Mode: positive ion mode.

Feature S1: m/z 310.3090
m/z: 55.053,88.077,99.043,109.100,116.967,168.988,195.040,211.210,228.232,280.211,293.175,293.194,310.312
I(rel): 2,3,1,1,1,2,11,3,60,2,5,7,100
label: C4H7+,C4H10NO+,-,-,-,-,-,-,C14H30NO+,-,-,-,precursor
ID: Likely N-cyclohexyltetradecanamide, CCCCCCCCCCCCCC(=O)NC1CCCCC1 or a close isomer (C20H39NO, [M+H]+). (p = 0.71). Retention time: 3.3 min.
Possible structures for C20H39NO [M+H]+ (probability): N-cyclohexyltetradecanamide, CCCCCCCCCCCCCC(=O)NC1CCCCC1 (0.71); other (0.29)

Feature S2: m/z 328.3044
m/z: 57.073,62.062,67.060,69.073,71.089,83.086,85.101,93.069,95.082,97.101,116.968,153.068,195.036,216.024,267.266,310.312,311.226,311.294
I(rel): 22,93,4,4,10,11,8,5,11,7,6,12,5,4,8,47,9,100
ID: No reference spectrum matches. No formula scored well. Fragments with one fitting formula: 97.101 C7H13+, 85.101 C6H13+, 83.086 C6H11+. Retention time: 3.3 min.

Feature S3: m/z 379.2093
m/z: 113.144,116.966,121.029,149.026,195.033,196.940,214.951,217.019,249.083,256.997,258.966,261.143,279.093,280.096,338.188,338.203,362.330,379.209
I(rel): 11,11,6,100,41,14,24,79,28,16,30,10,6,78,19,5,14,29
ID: Composition C21H31O6+; not identified further. This ion alone may not settle the call. Retention time: 3.3 min.

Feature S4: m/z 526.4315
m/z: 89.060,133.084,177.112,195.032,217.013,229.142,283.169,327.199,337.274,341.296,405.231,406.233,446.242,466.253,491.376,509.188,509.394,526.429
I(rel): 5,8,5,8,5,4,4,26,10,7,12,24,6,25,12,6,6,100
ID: Ion formula probably C27H60NO8+. Retention time: 3.3 min.

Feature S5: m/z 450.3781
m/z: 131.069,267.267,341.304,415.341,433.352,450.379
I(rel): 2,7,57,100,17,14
label: -,-,C21H41O3+,C24H47O5+,C24H49O6+,precursor
ID: Tentatively 3-(2,3-Dihydroxypropoxy)-2-hydroxypropyl stearate, CCCCCCCCCCCCCCCCCC(=O)OCC(O)COCC(O)CO or a related isomer (C24H48O6, [M+NH4]+). Likely class: Glycerolipids. (p = 0.65). Retention time: 3.4 min.
Possible structures for C24H48O6 [M+NH4]+ (probability): 3-(2,3-Dihydroxypropoxy)-2-hydroxypropyl stearate, CCCCCCCCCCCCCCCCCC(=O)OCC(O)COCC(O)CO (0.65); CC(C)CCCCCCCCCCCCCCC(=O)OCC(O)COCC(O)CO (0.09); CCCCCCCCCCCCCCCCCC(=O)OC(CO)COCC(O)CO (0.04); [2-(2,3-dihydroxypropoxy)-3-hydroxypropyl] octadecanoate, CCCCCCCCCCCCCCCCCC(=O)OCC(CO)OCC(O)CO (0.04); other (0.18)

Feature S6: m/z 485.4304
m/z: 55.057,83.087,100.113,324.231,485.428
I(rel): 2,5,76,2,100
label: -,-,C6H14N+,-,precursor
ID: Ion formula probably C28H57N2O4+. (p = 0.59). Retention time: 3.4 min.

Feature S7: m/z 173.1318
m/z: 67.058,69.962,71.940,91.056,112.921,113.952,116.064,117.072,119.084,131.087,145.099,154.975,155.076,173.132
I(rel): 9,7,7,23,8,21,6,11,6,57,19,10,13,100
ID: Ion formula probably C13H17+. This scan alone may not settle the call. Retention time: 3.4 min.

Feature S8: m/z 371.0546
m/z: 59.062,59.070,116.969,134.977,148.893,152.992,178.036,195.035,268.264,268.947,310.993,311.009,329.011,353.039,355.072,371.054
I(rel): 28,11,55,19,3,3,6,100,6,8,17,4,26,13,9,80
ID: Ion formula probably C22H11O6+. Possibly formed in the source. Some main peaks are unassigned, so the spectrum may be mixed. Retention time: 3.4 min.

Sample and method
Organism: Mus musculus
Study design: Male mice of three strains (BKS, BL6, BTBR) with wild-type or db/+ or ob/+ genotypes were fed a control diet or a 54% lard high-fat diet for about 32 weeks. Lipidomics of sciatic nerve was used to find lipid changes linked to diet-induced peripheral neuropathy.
Time: 36 weeks of age
Genotype: wild type
Strain: BTBR
Treatment: control diet
Material: sciatic nerve
Method: QTOF positive mode
Project: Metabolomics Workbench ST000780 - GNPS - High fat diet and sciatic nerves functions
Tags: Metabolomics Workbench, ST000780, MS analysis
